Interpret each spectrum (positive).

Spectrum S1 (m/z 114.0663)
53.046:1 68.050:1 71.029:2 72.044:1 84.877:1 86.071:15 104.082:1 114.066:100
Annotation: [M+H]+ of C4H7N3O; best candidate, uncertain: Creatinine, CN1CC(=O)NC1=N. Retention time: 224 s. CE 40.
Peak formulas, by exact mass: 72.044 C3H6NO+ | 86.071 C3H8N3+ | 114.066 C4H8N3O+ precursor
Ranked candidates: Creatinine, CN1CC(=O)NC1=N as [M+H]+ 0.64 | Creatine, CN(CC(=O)O)C(=N)N as [M+H-H2O]+ 0.03 | none of these 0.33

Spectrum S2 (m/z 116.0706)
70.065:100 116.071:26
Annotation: [M+H]+ of C5H9NO2; probably Proline, O=C(O)C1CCCN1 or a near isomer. Class: Carboxylic acids and derivatives. Retention time: 226 s. CE 40.
Peak formulas, by exact mass: 70.065 C4H8N+ | 116.071 C5H10NO2+ precursor
Ranked candidates for C5H9NO2 [M+H]+: Proline, O=C(O)C1CCCN1 0.49 | none of these 0.51

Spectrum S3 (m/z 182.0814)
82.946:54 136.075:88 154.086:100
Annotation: Composition C9H12NO3+; not identified further. This scan alone may not settle the call. Retention time: 231 s. CE 40.
Peak formulas, by exact mass: 136.075 C8H10NO+ | 154.086 C8H12NO2+
Ranked candidates for C9H11NO3 [M+H]+: O=C(O)c1ccc(CCCO)cn1 (in silico) 0.11 | 5-ethyl-4-methoxypyridine-2-carboxylic acid, CCc1cnc(C(=O)O)cc1OC 0.09 | none of these 0.80

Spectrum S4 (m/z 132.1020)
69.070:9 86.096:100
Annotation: [M+H]+ of C6H13NO2; a weak lead is Isoleucine, CCC(C)C(N)C(=O)O or something close to it. Class: Carboxylic acids and derivatives. Retention time: 232 s. CE 40.
Peak formulas, by exact mass: 69.070 C5H9+ | 86.096 C5H12N+
Ranked candidates for C6H13NO2 [M+H]+: Isoleucine, CCC(C)C(N)C(=O)O 0.32 | Leucine, CC(C)CC(N)C(=O)O 0.09 | Norleucine, CCCCC(N)C(=O)O 0.03 | none of these 0.56

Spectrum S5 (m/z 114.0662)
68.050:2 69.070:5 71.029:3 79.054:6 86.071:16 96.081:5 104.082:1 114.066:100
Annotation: [M+H]+ of C4H7N3O; probably Creatinine, CN1CC(=O)NC1=N or a near isomer. Retention time: 236 s. CE 40.

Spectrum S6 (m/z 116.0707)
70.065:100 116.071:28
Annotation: Ion C5H10NO2+, likely [M+H]+ of C5H9NO2; structure open. Class: Carboxylic acids and derivatives. Retention time: 237 s. CE 40.
Peak formulas, by exact mass: 70.065 C4H8N+ | 116.071 C5H10NO2+ precursor
Ranked candidates for C5H9NO2 [M+H]+: Proline, O=C(O)C1CCCN1 0.36 | Allylglycine, C=CCC(N)C(=O)O 0.04 | none of these 0.60

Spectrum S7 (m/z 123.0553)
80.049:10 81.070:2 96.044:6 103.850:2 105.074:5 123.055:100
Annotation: [M+H]+ of C6H6N2O; a weak lead is Isonicotinamide, NC(=O)c1ccncc1 or something close to it. Retention time: 238 s. CE 40.
Peak formulas, by exact mass: 80.049 C5H6N+ | 96.044 C5H6NO+ | 123.055 C6H7N2O+ precursor
Ranked candidates for C6H6N2O [M+H]+: Nicotinamide, NC(=O)c1cccnc1 0.30 | Isonicotinamide, NC(=O)c1ccncc1 0.30 | none of these 0.40

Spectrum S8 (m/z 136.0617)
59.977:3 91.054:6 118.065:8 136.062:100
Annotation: Best ion formula, uncertain: C5H6N5+. Retention time: 239 s. CE 40.

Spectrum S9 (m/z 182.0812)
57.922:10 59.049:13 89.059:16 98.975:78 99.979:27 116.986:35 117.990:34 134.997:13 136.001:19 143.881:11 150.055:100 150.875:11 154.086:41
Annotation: Best ion formula, uncertain: C9H12NO3+. Much of the strong signal is not assigned to this ion. The spectrum may be mixed. Retention time: 243 s. CE 40.

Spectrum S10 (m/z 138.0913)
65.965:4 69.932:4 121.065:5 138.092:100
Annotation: Composition C8H12NO+; not identified further. Retention time: 243 s. CE 40.

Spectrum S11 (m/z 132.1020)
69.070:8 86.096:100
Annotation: [M+H]+ of C6H13NO2; a weak lead is Isoleucine, CCC(C)C(N)C(=O)O or something close to it. Class: Carboxylic acids and derivatives. Retention time: 244 s. CE 40.
Peak formulas, by exact mass: 69.070 C5H9+ | 86.096 C5H12N+
Ranked candidates for C6H13NO2 [M+H]+: Isoleucine, CCC(C)C(N)C(=O)O 0.32 | Leucine, CC(C)CC(N)C(=O)O 0.09 | Norleucine, CCCCC(N)C(=O)O 0.03 | none of these 0.56

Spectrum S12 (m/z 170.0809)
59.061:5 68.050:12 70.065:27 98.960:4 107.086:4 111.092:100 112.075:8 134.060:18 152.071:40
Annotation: Composition C8H12NO3+; not identified further. Much of the strong signal is not assigned to this ion. The spectrum may be mixed. Retention time: 246 s. CE 40.

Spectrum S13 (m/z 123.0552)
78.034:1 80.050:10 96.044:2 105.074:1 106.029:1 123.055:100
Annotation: [M+H]+ of C6H6N2O; probably Nicotinamide, NC(=O)c1cccnc1 or a near isomer. Class: Pyridines and derivatives. Retention time: 249 s. CE 40.
Peak formulas, by exact mass: 78.034 C5H4N+ | 80.050 C5H6N+ | 96.044 C5H6NO+ | 106.029 C6H4NO+ | 123.055 C6H7N2O+ precursor
Ranked candidates for C6H6N2O [M+H]+: Nicotinamide, NC(=O)c1cccnc1 0.45 | none of these 0.55

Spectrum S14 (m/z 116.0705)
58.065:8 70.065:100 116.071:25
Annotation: [M+H]+ of C5H9NO2; probably Proline, O=C(O)C1CCCN1 or a near isomer. Class: Carboxylic acids and derivatives. Retention time: 249 s. CE 40.
Peak formulas, by exact mass: 58.065 C3H8N+ | 70.065 C4H8N+ | 116.071 C5H10NO2+ precursor
Ranked candidates for C5H9NO2 [M+H]+: Proline, O=C(O)C1CCCN1 0.49 | none of these 0.51

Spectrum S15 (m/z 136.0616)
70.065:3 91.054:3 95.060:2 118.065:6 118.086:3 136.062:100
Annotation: Best ion formula, uncertain: C5H6N5+. Retention time: 251 s. CE 40.

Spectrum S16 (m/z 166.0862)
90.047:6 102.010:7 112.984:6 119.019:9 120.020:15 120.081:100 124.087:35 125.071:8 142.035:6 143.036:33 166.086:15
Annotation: [M+H]+ of C9H11NO2; probably Phenylalanine, NC(Cc1ccccc1)C(=O)O or a near isomer. The spectrum may be mixed. Retention time: 256 s. CE 40.
Peak formulas, by exact mass: 120.020 C7H4O2+• | 120.081 C8H10N+ | 166.086 C9H12NO2+ precursor
Ranked candidates for C9H11NO2 [M+H]+: Phenylalanine, NC(Cc1ccccc1)C(=O)O 0.45 | none of these 0.55

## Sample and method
Sample origin: Mus musculus
MS platform: Thermo Q Exactive Plus Orbitrap
Run details: genotype: ApoE knockout; treatment: untreated; material: bone marrow-derived macrophages; chromatography: HILIC; XBridge Amide (100 x 4.6mm, 3.5um)
Project: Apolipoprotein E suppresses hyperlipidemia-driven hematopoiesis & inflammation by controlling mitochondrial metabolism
